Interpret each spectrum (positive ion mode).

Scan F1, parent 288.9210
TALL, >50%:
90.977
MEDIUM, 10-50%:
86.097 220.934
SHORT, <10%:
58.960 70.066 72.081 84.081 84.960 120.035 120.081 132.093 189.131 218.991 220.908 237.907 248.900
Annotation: Likely inorganic or metal-containing ion. Eluted at 1.4 min.

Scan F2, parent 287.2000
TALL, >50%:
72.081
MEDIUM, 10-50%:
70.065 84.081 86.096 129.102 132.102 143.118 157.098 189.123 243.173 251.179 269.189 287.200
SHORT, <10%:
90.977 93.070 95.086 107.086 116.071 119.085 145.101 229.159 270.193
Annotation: Losses from the precursor: H2O to 269.189, 2 H2O to 251.179. Fragments with one fitting formula: 86.096 C5H12N+, 84.081 C5H10N+, 72.081 C4H10N+, 70.065 C4H8N+. Eluted at 1.8 min.

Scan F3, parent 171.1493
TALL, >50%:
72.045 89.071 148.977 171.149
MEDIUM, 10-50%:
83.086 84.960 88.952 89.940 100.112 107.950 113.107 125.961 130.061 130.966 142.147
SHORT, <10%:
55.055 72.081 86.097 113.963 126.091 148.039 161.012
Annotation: Likely formula C9H18N2O ([M+H]+, ion C9H19N2O+). Eluted at 1.5 min.
Annotated peaks: 171.149 = C9H19N2O+ precursor; 113.107 = C6H13N2+ (loss of C3H6O); 100.112 = C6H14N+ (loss of C3H5NO); 89.071 = C3H9N2O+ (loss of C6H10); 86.097 = C5H12N+ (loss of C4H7NO); 83.086 = C6H11+ (loss of C3H8N2O); 72.081 = C4H10N+ (loss of C5H9NO); 72.045 = C3H6NO+ (loss of C6H13N); 55.055 = C4H7+
Possible structures for C9H18N2O [M+H]+ (probability): 3-Cyclohexyl-1,1-dimethylurea, CN(C)C(=O)NC1CCCCC1, p=32%; 1-Cyclohexyl-3-ethylurea, CCNC(=O)NC1CCCCC1, p=4%; none of these, p=64%

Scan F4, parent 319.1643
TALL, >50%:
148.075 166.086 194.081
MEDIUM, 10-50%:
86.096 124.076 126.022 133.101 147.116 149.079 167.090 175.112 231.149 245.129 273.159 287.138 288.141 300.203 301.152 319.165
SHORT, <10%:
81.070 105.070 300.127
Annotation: Likely formula C17H22N2O4 ([M+H]+, ion C17H23N2O4+). Eluted at 2.8 min.
Annotated peaks: 319.165 = C17H23N2O4+ precursor; 287.138 = C16H19N2O3+ (loss of CH4O); 273.159 = C16H21N2O2+ (loss of CH2O2); 245.129 = C14H17N2O2+ (loss of C3H6O2); 231.149 = C14H19N2O+ (loss of C3H4O3); 194.081 = C10H12NO3+; 175.112 = C12H15O+; 166.086 = C9H12NO2+; 148.075 = C9H10NO+; 147.116 = C11H15+; 133.101 = C10H13+; 124.076 = C7H10NO+; 105.070 = C8H9+; 86.096 = C5H12N+; 81.070 = C6H9+
Possible structures for C17H22N2O4 [M+H]+ (probability): CCc1c(Cc2[nH]c(C(=O)O)c(C)c2CC)[nH]c(C(=O)O)c1C, p=23%; none of these, p=77%

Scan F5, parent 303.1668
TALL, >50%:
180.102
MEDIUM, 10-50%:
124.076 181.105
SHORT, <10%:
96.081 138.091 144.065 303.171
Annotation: Formula candidates: C12H23N4O5+, score 0.09. Eluted at 3.0 min.

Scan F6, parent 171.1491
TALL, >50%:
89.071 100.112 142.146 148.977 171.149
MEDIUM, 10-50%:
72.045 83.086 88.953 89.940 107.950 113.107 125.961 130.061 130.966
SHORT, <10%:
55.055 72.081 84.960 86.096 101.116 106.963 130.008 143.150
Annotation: Likely formula C9H18N2O ([M+H]+, ion C9H19N2O+). Eluted at 2.0 min.
Annotated peaks: 171.149 = C9H19N2O+ precursor; 113.107 = C6H13N2+ (loss of C3H6O); 100.112 = C6H14N+ (loss of C3H5NO); 89.071 = C3H9N2O+ (loss of C6H10); 86.096 = C5H12N+ (loss of C4H7NO); 83.086 = C6H11+ (loss of C3H8N2O); 72.081 = C4H10N+ (loss of C5H9NO); 72.045 = C3H6NO+ (loss of C6H13N); 55.055 = C4H7+
Possible structures for C9H18N2O [M+H]+ (probability): 3-Cyclohexyl-1,1-dimethylurea, CN(C)C(=O)NC1CCCCC1, p=32%; 1-Cyclohexyl-3-ethylurea, CCNC(=O)NC1CCCCC1, p=4%; none of these, p=64%

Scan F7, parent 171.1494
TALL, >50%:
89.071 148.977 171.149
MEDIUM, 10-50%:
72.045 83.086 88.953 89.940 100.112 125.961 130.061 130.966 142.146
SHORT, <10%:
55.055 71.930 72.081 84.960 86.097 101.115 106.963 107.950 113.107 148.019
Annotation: Likely formula C9H18N2O ([M+H]+, ion C9H19N2O+). Eluted at 1.7 min.
Annotated peaks: 171.149 = C9H19N2O+ precursor; 113.107 = C6H13N2+ (loss of C3H6O); 100.112 = C6H14N+ (loss of C3H5NO); 89.071 = C3H9N2O+ (loss of C6H10); 86.097 = C5H12N+ (loss of C4H7NO); 83.086 = C6H11+ (loss of C3H8N2O); 72.081 = C4H10N+ (loss of C5H9NO); 72.045 = C3H6NO+ (loss of C6H13N); 55.055 = C4H7+
Possible structures for C9H18N2O [M+H]+ (probability): 3-Cyclohexyl-1,1-dimethylurea, CN(C)C(=O)NC1CCCCC1, p=32%; 1-Cyclohexyl-3-ethylurea, CCNC(=O)NC1CCCCC1, p=4%; none of these, p=64%

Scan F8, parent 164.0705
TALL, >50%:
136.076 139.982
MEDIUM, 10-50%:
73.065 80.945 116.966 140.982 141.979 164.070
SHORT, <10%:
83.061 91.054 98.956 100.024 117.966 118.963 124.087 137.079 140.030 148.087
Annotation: Tentative composition C9H10NO2+. This scan alone may not settle the call. Some main peaks are unassigned, so the spectrum may be mixed. Eluted at 2.4 min.

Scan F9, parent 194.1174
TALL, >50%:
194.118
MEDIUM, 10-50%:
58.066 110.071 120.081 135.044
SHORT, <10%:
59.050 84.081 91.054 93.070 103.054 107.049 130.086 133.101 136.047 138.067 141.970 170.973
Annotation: Likely formula C11H15NO2 ([M+H]+, ion C11H16NO2+). Eluted at 1.9 min.
Annotated peaks: 194.118 = C11H16NO2+ precursor; 135.044 = C8H7O2+ (loss of C3H9N); 120.081 = C8H10N+ (loss of C3H6O2); 103.054 = C8H7+ (loss of C3H9NO2); 84.081 = C5H10N+; 59.050 = C3H7O+; 58.066 = C3H8N+
Possible structures for C11H16NO2 [M]+ (probability): (4-carboxyphenyl)methyl-trimethylazanium, C[N+](C)(C)Cc1ccc(C(=O)O)cc1, p=6%; (3-carboxyphenyl)methyl-trimethylazanium, C[N+](C)(C)Cc1cccc(C(=O)O)c1, p=4%; none of these, p=90%

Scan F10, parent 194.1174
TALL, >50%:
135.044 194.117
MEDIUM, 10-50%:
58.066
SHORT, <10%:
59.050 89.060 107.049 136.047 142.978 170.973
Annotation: Likely formula C11H16NO2 ([M]+, ion C11H16NO2+). Eluted at 1.5 min.
Annotated peaks: 194.117 = C11H16NO2+ precursor; 135.044 = C8H7O2+ (loss of C3H9N); 107.049 = C7H7O+ (loss of C4H9NO); 59.050 = C3H7O+; 58.066 = C3H8N+
Possible structures for C11H16NO2 [M]+ (probability): (4-carboxyphenyl)methyl-trimethylazanium, C[N+](C)(C)Cc1ccc(C(=O)O)cc1, p=56%; (3-carboxyphenyl)methyl-trimethylazanium, C[N+](C)(C)Cc1cccc(C(=O)O)c1, p=6%; none of these, p=38%

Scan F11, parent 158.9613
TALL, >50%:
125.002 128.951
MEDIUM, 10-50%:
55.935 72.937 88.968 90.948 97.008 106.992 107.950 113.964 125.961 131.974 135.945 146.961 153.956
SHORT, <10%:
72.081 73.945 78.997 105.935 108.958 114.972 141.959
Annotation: Likely inorganic or metal-containing ion. Eluted at 1.8 min.

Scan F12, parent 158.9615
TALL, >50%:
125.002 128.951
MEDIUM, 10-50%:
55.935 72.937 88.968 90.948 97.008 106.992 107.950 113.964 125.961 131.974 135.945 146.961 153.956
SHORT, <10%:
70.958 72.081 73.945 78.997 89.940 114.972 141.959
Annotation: Likely inorganic or metal-containing ion. Eluted at 2.2 min.

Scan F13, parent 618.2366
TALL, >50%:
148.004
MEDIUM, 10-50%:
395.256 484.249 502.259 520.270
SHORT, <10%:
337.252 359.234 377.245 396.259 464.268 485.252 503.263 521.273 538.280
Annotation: [M+Na]+ of C26H45NO10S2; a weak lead is 3-Sulfocholyltaurine, CC(CCC(=O)NCCS(=O)(=O)O)C1CCC2C3C(O)CC4CC(OS(=O)(=O)O)CCC4(C)C3CC(O)C12C or something close to it. Class: Steroids and steroid derivatives. Eluted at 3.0 min.
Annotated peaks: 538.280 = C26H45NNaO7S+ (loss of SO3); 520.270 = C26H43NNaO6S+ (loss of H2O4S)
Possible structures for C26H45NO10S2 [M+Na]+ (probability): 3-Sulfocholyltaurine, CC(CCC(=O)NCCS(=O)(=O)O)C1CCC2C3C(O)CC4CC(OS(=O)(=O)O)CCC4(C)C3CC(O)C12C, p=14%; CC(CCC(=O)NCCS(=O)(=O)O)C1CCC2C3C(OS(=O)(=O)O)CC4CC(O)CCC4(C)C3CC(O)C12C, p=9%; CC(CCC(=O)NCCS(=O)(=O)O)C1CCC2C3C(OS(=O)(=O)O)C(O)C4CC(O)CCC4(C)C3CCC12C, p=7%; none of these, p=70%

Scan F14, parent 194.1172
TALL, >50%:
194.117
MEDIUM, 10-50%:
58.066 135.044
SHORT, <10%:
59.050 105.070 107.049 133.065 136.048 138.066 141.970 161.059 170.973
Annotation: Likely formula C11H16NO2 ([M]+, ion C11H16NO2+). Eluted at 2.2 min.
Annotated peaks: 194.117 = C11H16NO2+ precursor; 135.044 = C8H7O2+ (loss of C3H9N); 133.065 = C9H9O+ (loss of C2H7NO); 107.049 = C7H7O+ (loss of C4H9NO); 105.070 = C8H9+ (loss of C3H7NO2); 59.050 = C3H7O+; 58.066 = C3H8N+
Possible structures for C11H16NO2 [M]+ (probability): (4-carboxyphenyl)methyl-trimethylazanium, C[N+](C)(C)Cc1ccc(C(=O)O)cc1, p=56%; (3-carboxyphenyl)methyl-trimethylazanium, C[N+](C)(C)Cc1cccc(C(=O)O)c1, p=6%; none of these, p=38%

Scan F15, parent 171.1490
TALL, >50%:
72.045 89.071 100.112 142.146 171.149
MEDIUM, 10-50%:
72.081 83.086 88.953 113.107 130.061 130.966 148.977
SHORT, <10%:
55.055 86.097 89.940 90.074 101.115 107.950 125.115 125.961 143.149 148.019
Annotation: Likely formula C9H18N2O ([M+H]+, ion C9H19N2O+). Eluted at 2.7 min.
Annotated peaks: 171.149 = C9H19N2O+ precursor; 113.107 = C6H13N2+ (loss of C3H6O); 100.112 = C6H14N+ (loss of C3H5NO); 89.071 = C3H9N2O+ (loss of C6H10); 86.097 = C5H12N+ (loss of C4H7NO); 83.086 = C6H11+ (loss of C3H8N2O); 72.081 = C4H10N+ (loss of C5H9NO); 72.045 = C3H6NO+ (loss of C6H13N); 55.055 = C4H7+
Possible structures for C9H18N2O [M+H]+ (probability): 3-Cyclohexyl-1,1-dimethylurea, CN(C)C(=O)NC1CCCCC1, p=32%; 1-Cyclohexyl-3-ethylurea, CCNC(=O)NC1CCCCC1, p=4%; none of these, p=64%

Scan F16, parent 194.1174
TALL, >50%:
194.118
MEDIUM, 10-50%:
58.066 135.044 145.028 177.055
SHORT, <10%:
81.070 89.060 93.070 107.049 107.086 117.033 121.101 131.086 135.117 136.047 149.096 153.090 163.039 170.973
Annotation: Tentative composition C11H16NO2+. Eluted at 2.4 min.
Annotated peaks: 194.118 = C11H16NO2+ precursor; 149.096 = C10H13O+ (loss of CH3NO); 135.044 = C8H7O2+ (loss of C3H9N); 107.086 = C8H11+ (loss of C3H5NO2); 107.049 = C7H7O+ (loss of C4H9NO); 93.070 = C7H9+; 58.066 = C3H8N+
Possible structures for C11H16NO2 [M]+ (probability): (4-carboxyphenyl)methyl-trimethylazanium, C[N+](C)(C)Cc1ccc(C(=O)O)cc1, p=16%; none of these, p=84%

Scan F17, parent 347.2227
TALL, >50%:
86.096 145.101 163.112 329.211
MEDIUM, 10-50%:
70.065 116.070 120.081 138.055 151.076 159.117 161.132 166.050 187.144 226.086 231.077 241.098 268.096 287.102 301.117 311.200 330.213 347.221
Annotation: Losses from the precursor: H2O to 329.211. Fragments with one fitting formula: 161.132 C12H17+, 159.117 C12H15+, 145.101 C11H13+, 120.081 C8H10N+, 116.070 C5H10NO2+, 86.096 C5H12N+, 70.065 C4H8N+. Eluted at 2.2 min.

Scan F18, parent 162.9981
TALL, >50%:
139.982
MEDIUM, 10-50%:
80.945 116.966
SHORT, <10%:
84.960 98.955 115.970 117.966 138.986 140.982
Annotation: Likely inorganic or metal-containing ion. Eluted at 1.5 min.

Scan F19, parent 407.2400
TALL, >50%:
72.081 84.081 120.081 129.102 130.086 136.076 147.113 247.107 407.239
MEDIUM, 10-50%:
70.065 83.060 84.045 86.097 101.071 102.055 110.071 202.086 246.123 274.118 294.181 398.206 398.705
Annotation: Fragments with one fitting formula: 120.081 C8H10N+, 102.055 C4H8NO2+, 101.071 C4H9N2O+, 86.097 C5H12N+, 84.081 C5H10N+, 84.045 C4H6NO+, 83.060 C4H7N2+, 72.081 C4H10N+, 70.065 C4H8N+. Eluted at 2.0 min.

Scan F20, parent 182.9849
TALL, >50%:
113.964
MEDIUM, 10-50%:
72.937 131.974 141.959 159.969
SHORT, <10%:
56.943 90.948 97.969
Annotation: Likely inorganic or metal-containing ion. Eluted at 1.8 min.

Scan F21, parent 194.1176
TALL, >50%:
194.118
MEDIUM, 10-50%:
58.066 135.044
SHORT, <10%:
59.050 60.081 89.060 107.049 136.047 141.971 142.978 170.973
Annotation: Likely formula C11H16NO2 ([M]+, ion C11H16NO2+). Eluted at 1.7 min.
Annotated peaks: 194.118 = C11H16NO2+ precursor; 135.044 = C8H7O2+ (loss of C3H9N); 107.049 = C7H7O+ (loss of C4H9NO); 59.050 = C3H7O+; 58.066 = C3H8N+
Possible structures for C11H16NO2 [M]+ (probability): (4-carboxyphenyl)methyl-trimethylazanium, C[N+](C)(C)Cc1ccc(C(=O)O)cc1, p=56%; (3-carboxyphenyl)methyl-trimethylazanium, C[N+](C)(C)Cc1cccc(C(=O)O)c1, p=6%; none of these, p=38%

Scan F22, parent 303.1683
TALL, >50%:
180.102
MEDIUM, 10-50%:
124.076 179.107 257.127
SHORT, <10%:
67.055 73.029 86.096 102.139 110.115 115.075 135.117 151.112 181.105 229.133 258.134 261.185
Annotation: Formula candidates: C17H23N2O3+, score 0.09. Losses from the precursor: C2H6O to 257.127. Fragments with one fitting formula: 86.096 C5H12N+. Eluted at 2.5 min.

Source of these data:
Organism: Mus musculus
MS platform: Q Exactive
Preparation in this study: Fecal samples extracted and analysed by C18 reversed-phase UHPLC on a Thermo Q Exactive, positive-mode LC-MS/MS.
Run details: medium: high-fat diet; treatment: control (no sleep disruption); material: feces; latitude and longitude as deposited: 42.06 N, 87.67 W; strain: C57BL/6N; time: before sleep disruption; method: C18 RP UHPLC, Q Exactive, positive mode
Study: ONR MouseStudy
Keywords: Sleep Disruption
